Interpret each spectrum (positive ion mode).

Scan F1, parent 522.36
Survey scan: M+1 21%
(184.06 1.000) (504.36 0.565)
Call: Ion formula probably C26H53NO7P+. A better scan would help confirm this. Confidence 0.70. RT = 43.1 min Collision energy 35.

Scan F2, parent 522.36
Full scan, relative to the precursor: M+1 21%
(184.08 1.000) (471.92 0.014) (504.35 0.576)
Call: Ion formula probably C26H53NO7P+. A better scan would help confirm this. RT = 43.1 min Collision energy 35.

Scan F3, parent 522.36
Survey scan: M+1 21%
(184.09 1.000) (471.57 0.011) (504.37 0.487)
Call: Ion formula probably C26H53NO7P+. A better scan would help confirm this. RT = 43.1 min Collision energy 35.

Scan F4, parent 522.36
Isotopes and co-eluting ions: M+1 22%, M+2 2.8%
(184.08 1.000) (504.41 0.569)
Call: Ion formula probably C26H53NO7P+. A better scan would help confirm this. RT = 43.2 min Collision energy 35.

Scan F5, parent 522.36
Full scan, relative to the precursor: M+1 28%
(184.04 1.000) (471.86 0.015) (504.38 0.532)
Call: Ion formula probably C26H53NO7P+. A better scan would help confirm this. Confidence 0.70. RT = 43.2 min Collision energy 35.

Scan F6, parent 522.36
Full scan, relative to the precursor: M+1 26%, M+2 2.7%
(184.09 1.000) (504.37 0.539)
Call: Ion formula probably C26H53NO7P+. A better scan would help confirm this. RT = 43.2 min Collision energy 35.

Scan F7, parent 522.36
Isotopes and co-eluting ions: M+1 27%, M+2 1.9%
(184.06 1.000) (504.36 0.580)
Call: Ion formula probably C26H53NO7P+. A better scan would help confirm this. Confidence 0.70. RT = 43.2 min Collision energy 35.

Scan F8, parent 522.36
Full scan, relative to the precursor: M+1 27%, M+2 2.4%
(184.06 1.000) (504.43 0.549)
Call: Ion formula probably C26H53NO7P+. A better scan would help confirm this. RT = 43.3 min Collision energy 35.

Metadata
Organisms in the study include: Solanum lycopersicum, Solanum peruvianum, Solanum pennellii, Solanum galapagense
MS platform: LTQ-FT (Thermo Fisher Scientific)
Sample: organism: Solanum pimpinellifolium; tissue: fruit; cultivar: LA1589
Dataset: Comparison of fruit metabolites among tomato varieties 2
